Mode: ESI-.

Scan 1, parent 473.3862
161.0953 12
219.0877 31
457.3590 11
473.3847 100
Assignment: Tentative composition C27H53O6-. This ion alone may not settle the call. Elutes at 546 s.
Peak formulas, by exact mass: 219.0877 = C9H15O6-; 473.3847 = C27H53O6- precursor

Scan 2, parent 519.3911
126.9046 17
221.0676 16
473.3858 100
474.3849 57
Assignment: Tentative composition C28H55O8-. Elutes at 552 s.
Peak formulas, by exact mass: 221.0676 = C8H13O7-; 473.3858 = C27H53O6- (CH2O2 lost)

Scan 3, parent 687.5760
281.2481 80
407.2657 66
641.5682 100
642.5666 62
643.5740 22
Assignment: Reads as inorganic or metal-containing ion. Elutes at 550 s.

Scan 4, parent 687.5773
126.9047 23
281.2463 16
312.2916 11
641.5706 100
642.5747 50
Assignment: Reads as inorganic or metal-containing ion. Elutes at 554 s.

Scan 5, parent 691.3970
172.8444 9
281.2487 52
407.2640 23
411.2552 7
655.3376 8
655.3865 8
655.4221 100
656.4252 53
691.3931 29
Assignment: [M+Cl]- of C39H60O8; best candidate, uncertain: CC(C)(C)c1cc(CCC(=O)OCC(CO)(CO)COC(=O)CCc2cc(C(C)(C)C)c(O)c(C(C)(C)C)c2)cc(C(C)(C)C)c1O. This ion alone may not settle the call. Elutes at 548 s.
Peak formulas, by exact mass: 281.2487 = C18H33O2-; 407.2640 = C20H39O8-; 411.2552 = C26H35O4-; 655.4221 = C39H59O8- (HCl lost); 691.3931 = C39H60ClO8- precursor

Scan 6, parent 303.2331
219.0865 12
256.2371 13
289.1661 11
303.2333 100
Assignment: Tentative composition C20H31O2-. A better scan would help confirm this. Elutes at 548 s.

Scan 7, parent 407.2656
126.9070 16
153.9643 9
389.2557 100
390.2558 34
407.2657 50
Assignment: Ion formula C20H39O8-; adduct and structure open. A better scan would help confirm this. Elutes at 546 s.
Peak formulas, by exact mass: 389.2557 = C20H37O7- (H2O lost); 407.2657 = C20H39O8- precursor

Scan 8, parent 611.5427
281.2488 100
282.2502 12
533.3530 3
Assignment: Tentative formulas, best first: C41H71O3- (score 0.52, explains 48%). Top candidate: [M-H]- of C41H72O3. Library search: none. Elutes at 551 s.

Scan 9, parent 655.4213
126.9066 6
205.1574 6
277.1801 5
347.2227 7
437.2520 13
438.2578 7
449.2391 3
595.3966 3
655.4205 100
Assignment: Tentative composition C39H59O8-. A better scan would help confirm this. Elutes at 551 s.

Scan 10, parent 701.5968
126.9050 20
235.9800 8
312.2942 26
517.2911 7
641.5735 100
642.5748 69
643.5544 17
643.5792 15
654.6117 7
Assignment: Mass differences fit C2H4O2 to 641.5735. Tentative formulas, best first: C40H82N2O5P- (score 0.23, explains 72%). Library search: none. Elutes at 546 s.

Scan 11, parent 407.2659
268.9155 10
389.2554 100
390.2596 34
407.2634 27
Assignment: Ion formula C20H39O8-; adduct and structure open. A better scan would help confirm this. Elutes at 550 s.
Peak formulas, by exact mass: 389.2554 = C20H37O7- (H2O lost); 407.2634 = C20H39O8- precursor

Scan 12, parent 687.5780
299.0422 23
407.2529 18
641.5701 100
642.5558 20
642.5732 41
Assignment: Tentative composition C40H79O8-. A better scan would help confirm this. Much of the strong signal is not assigned to this ion. Elutes at 544 s.

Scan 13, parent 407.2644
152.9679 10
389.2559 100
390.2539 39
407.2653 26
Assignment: Ion formula C20H39O8-; adduct and structure open. A better scan would help confirm this. Elutes at 548 s.
Peak formulas, by exact mass: 152.9679 = C2HO8-; 389.2559 = C20H37O7- (H2O lost); 407.2653 = C20H39O8- precursor

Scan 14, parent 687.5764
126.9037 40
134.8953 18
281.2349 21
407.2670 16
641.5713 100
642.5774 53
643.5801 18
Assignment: Tentative composition C40H79O8-. A better scan would help confirm this. Elutes at 552 s.

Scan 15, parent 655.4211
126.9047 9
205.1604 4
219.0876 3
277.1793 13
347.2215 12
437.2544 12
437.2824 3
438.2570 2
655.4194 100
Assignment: C39H59O8-; most likely C39H60O8 as [M-H]-. No structure assigned. Elutes at 547 s.
Peak formulas, by exact mass: 205.1604 = C14H21O-; 219.0876 = C9H15O6-; 347.2215 = C21H31O4-; 437.2544 = C24H37O7-; 655.4194 = C39H59O8- precursor
Structure candidates for C39H60O8 [M-H]-, most likely first: CC(C)(C)c1cc(CCC(=O)OCC(CO)(CO)COC(=O)CCc2cc(C(C)(C)C)c(O)c(C(C)(C)C)c2)cc(C(C)(C)C)c1O: 58%; something else: 42%

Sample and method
Species: Asparagopsis taxiformis
MS platform: Bruker timsTOF
Preparation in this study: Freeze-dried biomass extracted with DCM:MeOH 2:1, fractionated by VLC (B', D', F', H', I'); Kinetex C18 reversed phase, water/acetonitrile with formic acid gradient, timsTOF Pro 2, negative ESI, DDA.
Time: Fall
Material: gametophyte thalli
Sampling year: 2021
Sample: fractiontype: I'
Study: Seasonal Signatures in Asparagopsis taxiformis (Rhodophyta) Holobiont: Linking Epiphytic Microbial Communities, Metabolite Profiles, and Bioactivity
